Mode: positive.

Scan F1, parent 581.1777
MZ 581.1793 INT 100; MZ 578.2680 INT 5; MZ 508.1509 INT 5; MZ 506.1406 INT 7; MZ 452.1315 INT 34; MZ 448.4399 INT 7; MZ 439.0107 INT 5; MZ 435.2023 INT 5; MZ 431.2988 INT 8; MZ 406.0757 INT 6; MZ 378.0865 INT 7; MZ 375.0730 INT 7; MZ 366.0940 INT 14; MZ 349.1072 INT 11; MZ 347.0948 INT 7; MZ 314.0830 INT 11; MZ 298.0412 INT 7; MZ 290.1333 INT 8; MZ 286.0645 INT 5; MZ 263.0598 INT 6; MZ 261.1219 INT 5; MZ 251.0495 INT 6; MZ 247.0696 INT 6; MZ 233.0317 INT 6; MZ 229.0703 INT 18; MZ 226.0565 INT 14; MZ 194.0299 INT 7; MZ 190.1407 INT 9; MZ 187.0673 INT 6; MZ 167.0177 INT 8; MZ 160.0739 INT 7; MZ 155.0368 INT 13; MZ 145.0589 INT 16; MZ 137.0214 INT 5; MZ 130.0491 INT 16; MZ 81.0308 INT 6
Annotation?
Neutral losses: C5H7NO3 to 452.1315. By mass alone: 145.0589 C5H9N2O3+, 130.0491 C5H8NO3+. Retention 0.6 min.

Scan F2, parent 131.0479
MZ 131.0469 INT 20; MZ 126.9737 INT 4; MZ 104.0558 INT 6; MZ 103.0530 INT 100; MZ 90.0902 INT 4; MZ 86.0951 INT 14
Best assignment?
Neutral losses: CO to 103.0530. By mass alone: 103.0530 C8H7+. Retention 0.7 min.

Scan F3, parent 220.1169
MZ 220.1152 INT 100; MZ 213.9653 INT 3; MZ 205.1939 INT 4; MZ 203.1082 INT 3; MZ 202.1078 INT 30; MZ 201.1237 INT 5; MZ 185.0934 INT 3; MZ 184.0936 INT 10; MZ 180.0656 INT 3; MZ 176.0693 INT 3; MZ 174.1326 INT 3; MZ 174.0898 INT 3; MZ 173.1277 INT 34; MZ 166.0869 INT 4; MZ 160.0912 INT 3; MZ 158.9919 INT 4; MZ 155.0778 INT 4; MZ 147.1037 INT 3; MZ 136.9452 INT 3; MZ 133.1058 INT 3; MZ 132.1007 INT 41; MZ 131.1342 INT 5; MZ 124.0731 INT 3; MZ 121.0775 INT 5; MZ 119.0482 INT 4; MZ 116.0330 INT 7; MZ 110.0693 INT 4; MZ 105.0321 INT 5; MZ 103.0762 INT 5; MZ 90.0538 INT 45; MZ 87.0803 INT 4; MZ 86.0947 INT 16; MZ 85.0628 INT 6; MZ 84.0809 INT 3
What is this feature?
Ion formula C9H18NO5+; adduct and structure open. This scan alone may not settle the call. Retention 0.8 min.

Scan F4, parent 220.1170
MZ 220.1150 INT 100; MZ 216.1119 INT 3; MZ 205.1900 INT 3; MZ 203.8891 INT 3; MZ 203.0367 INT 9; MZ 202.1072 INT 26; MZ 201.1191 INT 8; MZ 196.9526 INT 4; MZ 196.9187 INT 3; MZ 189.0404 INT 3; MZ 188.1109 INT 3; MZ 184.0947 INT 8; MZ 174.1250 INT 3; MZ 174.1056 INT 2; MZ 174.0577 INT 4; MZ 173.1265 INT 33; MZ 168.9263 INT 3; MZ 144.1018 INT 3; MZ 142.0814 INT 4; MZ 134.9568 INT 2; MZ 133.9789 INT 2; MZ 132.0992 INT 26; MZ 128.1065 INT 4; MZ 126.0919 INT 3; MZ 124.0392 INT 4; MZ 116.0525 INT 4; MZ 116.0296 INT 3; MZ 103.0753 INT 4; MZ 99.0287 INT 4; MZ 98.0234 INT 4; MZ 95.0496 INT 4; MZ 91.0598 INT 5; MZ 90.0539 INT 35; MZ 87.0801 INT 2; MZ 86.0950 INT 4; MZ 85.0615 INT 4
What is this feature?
[M+H]+ of C9H17NO5; best candidate, uncertain: pantothenic acid, CC(C)(CO)C(O)C(=O)NCCC(=O)O. Retention 0.8 min.

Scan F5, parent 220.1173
MZ 220.1174 INT 100 precursor; MZ 217.1021 INT 3; MZ 202.1083 INT 25; MZ 195.0553 INT 3; MZ 186.9932 INT 3; MZ 184.0941 INT 15; MZ 183.0672 INT 4; MZ 176.0372 INT 5; MZ 174.1135 INT 3; MZ 173.1275 INT 26; MZ 173.1016 INT 3; MZ 171.0326 INT 4; MZ 163.0393 INT 4; MZ 162.9230 INT 5; MZ 142.0845 INT 5 C7H12NO2+ loss of C2H6O3; MZ 139.9591 INT 5; MZ 132.1015 INT 12 C6H14NO2+ loss of C3H4O3; MZ 131.0733 INT 4; MZ 124.0743 INT 9 C7H10NO+ loss of C2H8O4; MZ 121.0280 INT 10 C7H5O2+ loss of C2H13NO3; MZ 112.0752 INT 5 C6H10NO+; MZ 109.0644 INT 4 C7H9O+; MZ 103.0737 INT 4 C5H11O2+; MZ 98.0249 INT 6; MZ 96.0801 INT 3 C6H10N+; MZ 95.0490 INT 4 C6H7O+; MZ 90.0543 INT 39 C3H8NO2+; MZ 86.0965 INT 8 C5H12N+; MZ 85.0646 INT 3 C5H9O+
Which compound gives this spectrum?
[M+H]+ of C9H17NO5; a weak lead is pantothenic acid, CC(C)(CO)C(O)C(=O)NCCC(=O)O or something close to it. Retention 0.8 min.
Possible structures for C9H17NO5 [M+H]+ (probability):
- 0.35 pantothenic acid, CC(C)(CO)C(O)C(=O)NCCC(=O)O
- 0.04 2-[(2,4-dihydroxy-3,3-dimethylbutanoyl)amino]propanoic acid, CC(NC(=O)C(O)C(C)(C)CO)C(=O)O
- 0.61 none of these

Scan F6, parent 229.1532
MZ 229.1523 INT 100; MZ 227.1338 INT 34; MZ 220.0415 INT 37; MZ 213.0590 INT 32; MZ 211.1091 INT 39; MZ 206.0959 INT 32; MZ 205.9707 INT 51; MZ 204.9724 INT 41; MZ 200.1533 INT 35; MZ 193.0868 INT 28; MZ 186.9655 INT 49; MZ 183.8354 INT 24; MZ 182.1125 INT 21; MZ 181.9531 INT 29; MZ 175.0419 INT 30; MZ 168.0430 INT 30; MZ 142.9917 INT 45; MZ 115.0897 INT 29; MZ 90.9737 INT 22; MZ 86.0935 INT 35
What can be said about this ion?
Ion formula probably C11H21N2O3+. This scan alone may not settle the call. Some main peaks are unassigned, so the spectrum may be mixed. Retention 0.9 min.

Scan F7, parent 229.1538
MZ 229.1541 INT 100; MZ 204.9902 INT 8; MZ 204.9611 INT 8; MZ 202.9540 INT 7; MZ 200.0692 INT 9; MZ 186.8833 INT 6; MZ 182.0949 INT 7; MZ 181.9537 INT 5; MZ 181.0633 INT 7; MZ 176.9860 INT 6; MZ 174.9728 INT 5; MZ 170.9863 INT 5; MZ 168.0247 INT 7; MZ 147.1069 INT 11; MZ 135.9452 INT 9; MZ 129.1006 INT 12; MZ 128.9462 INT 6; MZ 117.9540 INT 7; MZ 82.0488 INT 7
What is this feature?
Ion formula probably C11H21N2O3+. This scan alone may not settle the call. Retention 1.0 min.

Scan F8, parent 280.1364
MZ 280.1399 INT 19; MZ 257.0544 INT 12; MZ 245.0756 INT 11; MZ 237.1640 INT 8; MZ 226.0922 INT 12; MZ 222.0964 INT 7; MZ 215.1424 INT 15 C15H19O+ loss of H3NOS; MZ 208.9665 INT 9; MZ 198.9067 INT 7; MZ 191.0713 INT 10; MZ 174.9650 INT 8; MZ 168.1140 INT 7; MZ 167.0817 INT 8; MZ 161.0994 INT 16 C8H17OS+; MZ 152.0692 INT 9 C8H10NO2+; MZ 147.0408 INT 5; MZ 137.0794 INT 18; MZ 136.0743 INT 100 C8H10NO+; MZ 132.0143 INT 12; MZ 123.0769 INT 8; MZ 119.0466 INT 12; MZ 116.0695 INT 27 C5H10NO2+; MZ 114.0522 INT 18
What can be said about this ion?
Ion formula probably C15H22NO2S+. This scan alone may not settle the call. Retention 1.2 min.

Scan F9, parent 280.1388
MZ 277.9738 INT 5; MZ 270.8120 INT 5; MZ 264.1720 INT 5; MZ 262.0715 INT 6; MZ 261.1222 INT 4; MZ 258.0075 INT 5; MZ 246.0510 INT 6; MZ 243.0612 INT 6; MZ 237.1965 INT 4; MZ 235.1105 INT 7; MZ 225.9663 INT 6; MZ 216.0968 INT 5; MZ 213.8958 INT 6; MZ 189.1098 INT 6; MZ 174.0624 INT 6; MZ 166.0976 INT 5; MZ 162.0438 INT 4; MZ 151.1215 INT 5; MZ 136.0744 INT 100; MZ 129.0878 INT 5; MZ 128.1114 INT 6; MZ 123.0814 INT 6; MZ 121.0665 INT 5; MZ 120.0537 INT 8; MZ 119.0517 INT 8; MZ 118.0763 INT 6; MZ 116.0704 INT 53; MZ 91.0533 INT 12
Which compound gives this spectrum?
By mass alone: 116.0704 C5H10NO2+. Candidate ion formulas, none certain: C11H22NO7+ (37% of fragment height); C12H26NO2S2+ (45% of fragment height). Retention 1.3 min.

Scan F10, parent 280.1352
MZ 278.1855 INT 8; MZ 258.0378 INT 10; MZ 249.0962 INT 5; MZ 234.1298 INT 5 C14H20NS+ loss of CH2O2; MZ 208.0754 INT 6; MZ 201.9177 INT 8; MZ 197.1061 INT 7; MZ 178.1326 INT 9; MZ 174.0835 INT 9; MZ 149.0249 INT 6; MZ 148.0444 INT 5; MZ 144.9908 INT 7; MZ 137.0866 INT 17; MZ 136.0750 INT 100 C8H10NO+; MZ 135.9279 INT 8; MZ 134.9862 INT 9; MZ 120.0803 INT 10 C8H10N+; MZ 120.0485 INT 5; MZ 118.0744 INT 5; MZ 116.0693 INT 46 C5H10NO2+; MZ 114.0519 INT 5; MZ 100.0831 INT 7; MZ 91.0537 INT 8 C7H7+
What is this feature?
Ion formula probably C15H22NO2S+. This scan alone may not settle the call. Retention 1.3 min.

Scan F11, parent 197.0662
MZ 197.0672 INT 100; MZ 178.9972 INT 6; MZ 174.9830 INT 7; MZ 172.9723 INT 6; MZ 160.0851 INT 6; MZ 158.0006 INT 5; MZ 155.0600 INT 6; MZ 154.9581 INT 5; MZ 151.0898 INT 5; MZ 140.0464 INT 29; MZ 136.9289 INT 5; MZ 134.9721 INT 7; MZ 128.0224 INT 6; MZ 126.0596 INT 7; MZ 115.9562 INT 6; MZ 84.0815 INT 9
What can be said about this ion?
Ion formula C7H9N4O3+; adduct and structure open. This scan alone may not settle the call. Retention 1.3 min.

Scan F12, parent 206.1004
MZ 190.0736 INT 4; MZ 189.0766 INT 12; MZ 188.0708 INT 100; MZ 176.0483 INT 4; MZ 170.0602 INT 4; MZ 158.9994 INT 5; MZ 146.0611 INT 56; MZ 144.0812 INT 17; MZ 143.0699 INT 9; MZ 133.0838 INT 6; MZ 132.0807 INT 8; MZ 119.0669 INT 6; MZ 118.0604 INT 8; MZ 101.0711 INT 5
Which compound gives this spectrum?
By mass alone: 143.0699 C7H11O3+, 132.0807 C9H10N+. Retention 1.3 min.

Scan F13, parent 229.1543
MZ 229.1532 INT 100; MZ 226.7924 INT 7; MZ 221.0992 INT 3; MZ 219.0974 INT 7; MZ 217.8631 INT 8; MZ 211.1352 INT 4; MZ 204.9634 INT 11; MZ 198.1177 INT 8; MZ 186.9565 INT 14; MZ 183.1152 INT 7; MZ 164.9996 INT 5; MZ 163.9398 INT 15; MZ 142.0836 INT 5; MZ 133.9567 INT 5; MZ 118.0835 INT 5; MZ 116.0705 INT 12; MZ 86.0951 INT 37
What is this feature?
Ion formula C11H21N2O3+; adduct and structure open. This scan alone may not settle the call. Retention 1.3 min.

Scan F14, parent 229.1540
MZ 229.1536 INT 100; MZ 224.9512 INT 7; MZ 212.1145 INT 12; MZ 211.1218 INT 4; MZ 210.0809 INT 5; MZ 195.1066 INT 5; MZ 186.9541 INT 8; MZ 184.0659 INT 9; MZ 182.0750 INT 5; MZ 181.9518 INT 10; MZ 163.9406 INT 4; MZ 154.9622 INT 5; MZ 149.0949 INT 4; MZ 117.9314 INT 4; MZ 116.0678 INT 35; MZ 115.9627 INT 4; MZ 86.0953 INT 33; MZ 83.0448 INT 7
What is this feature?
Likely formula C11H20N2O3 ([M+H]+, ion C11H21N2O3+). Retention 1.4 min.

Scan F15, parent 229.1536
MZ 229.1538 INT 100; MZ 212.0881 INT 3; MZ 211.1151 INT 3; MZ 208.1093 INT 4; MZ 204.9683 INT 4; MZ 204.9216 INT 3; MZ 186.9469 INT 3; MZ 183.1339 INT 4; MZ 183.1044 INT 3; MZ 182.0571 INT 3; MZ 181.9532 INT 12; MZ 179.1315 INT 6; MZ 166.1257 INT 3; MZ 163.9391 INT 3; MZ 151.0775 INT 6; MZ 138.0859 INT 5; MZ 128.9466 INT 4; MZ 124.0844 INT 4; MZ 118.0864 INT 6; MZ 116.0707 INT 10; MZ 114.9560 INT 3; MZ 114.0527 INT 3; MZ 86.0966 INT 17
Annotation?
Ion formula C11H21N2O3+; adduct and structure open. This scan alone may not settle the call. Retention 1.4 min.

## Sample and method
Species: Homo sapiens
MS platform: maXis impact HD
Study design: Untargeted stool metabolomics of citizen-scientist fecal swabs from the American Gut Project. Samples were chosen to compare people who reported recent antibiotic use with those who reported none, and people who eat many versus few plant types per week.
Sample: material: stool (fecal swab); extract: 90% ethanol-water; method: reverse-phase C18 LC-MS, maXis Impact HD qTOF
Project: American Gut Phase 1 - Metabolomics
